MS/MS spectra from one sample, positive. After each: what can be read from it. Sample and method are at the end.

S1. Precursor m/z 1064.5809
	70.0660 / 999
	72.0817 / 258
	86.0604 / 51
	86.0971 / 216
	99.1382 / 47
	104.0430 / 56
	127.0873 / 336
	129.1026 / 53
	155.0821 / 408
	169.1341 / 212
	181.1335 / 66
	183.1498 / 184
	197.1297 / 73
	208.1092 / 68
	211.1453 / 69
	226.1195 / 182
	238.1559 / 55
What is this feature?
Small ions: 169.1341 C9H17N2O+, 155.0821 C7H11N2O2+, 129.1026 C6H13N2O+, 127.0873 C6H11N2O+, 86.0971 C5H12N+, 86.0604 C4H8NO+, 72.0817 C4H10N+. Often a marker: 86.0971 (leucine or isoleucine immonium); isomers are possible. RT 4.9 min.

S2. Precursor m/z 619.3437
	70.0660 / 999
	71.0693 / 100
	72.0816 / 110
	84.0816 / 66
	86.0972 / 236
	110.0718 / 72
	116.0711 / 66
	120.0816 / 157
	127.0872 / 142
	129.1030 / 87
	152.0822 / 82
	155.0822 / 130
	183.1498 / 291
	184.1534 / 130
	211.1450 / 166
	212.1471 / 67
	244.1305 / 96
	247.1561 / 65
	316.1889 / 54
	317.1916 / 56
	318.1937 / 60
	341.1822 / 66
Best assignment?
Small ions: 155.0822 C7H11N2O2+, 152.0822 C7H10N3O+, 129.1030 C6H13N2O+, 127.0872 C6H11N2O+, 120.0816 C8H10N+, 116.0711 C5H10NO2+, 110.0718 C5H8N3+, 86.0972 C5H12N+, 84.0816 C5H10N+, 72.0816 C4H10N+. Often a marker: 120.0816 (phenylalanine immonium), 86.0972 (leucine or isoleucine immonium); isomers are possible. RT 5.0 min.

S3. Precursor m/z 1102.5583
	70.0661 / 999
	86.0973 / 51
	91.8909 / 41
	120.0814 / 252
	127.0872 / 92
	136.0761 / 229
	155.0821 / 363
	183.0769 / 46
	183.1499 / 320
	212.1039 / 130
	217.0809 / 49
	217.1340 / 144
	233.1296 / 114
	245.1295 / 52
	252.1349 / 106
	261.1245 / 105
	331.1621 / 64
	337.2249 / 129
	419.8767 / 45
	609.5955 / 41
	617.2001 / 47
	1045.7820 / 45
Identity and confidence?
Small ions: 155.0821 C7H11N2O2+, 136.0761 C8H10NO+, 127.0872 C6H11N2O+, 120.0814 C8H10N+, 86.0973 C5H12N+. Often a marker: 136.0761 (tyrosine immonium), 120.0814 (phenylalanine immonium); isomers are possible. RT 5.8 min.

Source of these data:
Species: Bifidobacterium longum
Instrument: Q Exactive
Sample metadata: time: 24 h; strain: ATCC 15697; method: C18 reverse phase, positive ESI, Q Exactive; treatment: chemical mixture added; extract: methanol-water 1:1
Title: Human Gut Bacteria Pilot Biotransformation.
Tags: biotransformation, hamburger
